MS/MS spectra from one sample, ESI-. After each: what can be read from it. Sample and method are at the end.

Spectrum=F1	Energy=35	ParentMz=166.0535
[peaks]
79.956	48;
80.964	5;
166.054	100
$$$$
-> Ion C5H12NO3S-, likely [M-H]- of C5H13NO3S; structure open. It comes off at 5.3 min.
Structure candidates for C5H13NO3S [M-H]-, most likely first: 5-aminopentane-1-sulfonic acid, NCCCCCS(=O)(=O)O 0.15 | 2-(propylamino)ethanesulfonic acid, CCCNCCS(=O)(=O)O 0.06 | something else 0.79
Peak assignments: 80.964 HO3S- (C5H11N lost) | 166.054 C5H12NO3S- precursor

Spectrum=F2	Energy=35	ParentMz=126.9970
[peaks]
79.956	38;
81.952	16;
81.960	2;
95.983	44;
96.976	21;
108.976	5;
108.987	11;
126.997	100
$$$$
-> Likely inorganic or metal-containing ion. It comes off at 6.1 min.

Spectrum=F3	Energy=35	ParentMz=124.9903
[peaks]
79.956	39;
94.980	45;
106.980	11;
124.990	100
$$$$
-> Likely inorganic or metal-containing ion. It comes off at 5.7 min.

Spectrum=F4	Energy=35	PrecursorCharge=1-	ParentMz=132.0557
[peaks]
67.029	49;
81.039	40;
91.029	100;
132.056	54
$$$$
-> Tentative composition C7H6N3-. It comes off at 4.8 min.
Peak assignments: 67.029 C3H3N2- (C4H3N lost) | 91.029 C5H3N2- (C2H3N lost) | 132.056 C7H6N3- precursor

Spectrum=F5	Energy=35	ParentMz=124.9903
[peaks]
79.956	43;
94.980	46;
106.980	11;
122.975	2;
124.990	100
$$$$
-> Likely inorganic or metal-containing ion. It comes off at 6.0 min.

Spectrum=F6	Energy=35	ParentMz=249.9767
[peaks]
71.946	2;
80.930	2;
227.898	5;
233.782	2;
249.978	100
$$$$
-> Likely inorganic or metal-containing ion. It comes off at 5.5 min.

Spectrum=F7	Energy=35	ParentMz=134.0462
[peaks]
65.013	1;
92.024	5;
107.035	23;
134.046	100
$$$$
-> Tentative composition C5H4N5-. It comes off at 5.3 min.
Structure candidates for C5H5N5 [M-H]-, most likely first: Adenine, Nc1nc[nH]c2ncnc1-2 0.18 | something else 0.82
Peak assignments: 65.013 C3HN2- (C2H3N3 lost) | 92.024 C4H2N3- (CH2N2 lost) | 107.035 C4H3N4- (HCN lost) | 134.046 C5H4N5- precursor

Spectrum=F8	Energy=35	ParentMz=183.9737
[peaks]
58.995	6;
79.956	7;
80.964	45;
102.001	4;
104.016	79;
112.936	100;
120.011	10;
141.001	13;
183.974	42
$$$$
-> Tentative composition C3H6NO4S2-. It comes off at 4.9 min.
Structure candidates for C3H7NO4S2 [M-H]-, most likely first: 2-amino-1-oxo-3-sulfosulfanylpropane, NC(C=O)CSS(=O)(=O)O 0.16 | 1-(methylamino)-1-oxo-2-sulfosulfanylethane, CNC(=O)CSS(=O)(=O)O 0.05 | O=CNCCSS(=O)(=O)O (in silico) 0.03 | something else 0.76
Peak assignments: 58.995 C2H3S- | 80.964 HO3S- | 102.001 C3H4NOS- (H2O3S lost) | 104.016 C3H6NOS- (SO3 lost) | 112.936 HO3S2- (C3H5NO lost) | 120.011 C3H6NO2S- (O2S lost) | 183.974 C3H6NO4S2- precursor

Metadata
Mass spectrometer: Thermo Scientific Q Exactive
Run type: pooled QC
Run details: lc column type: HILIC; ms instrument: QE HF Orbitrap; dilution factor: 1; Pooled; material: Suspended Marine Particulate Matter
Study: Glycine betaine uptake and metabolism in marine microbial communities
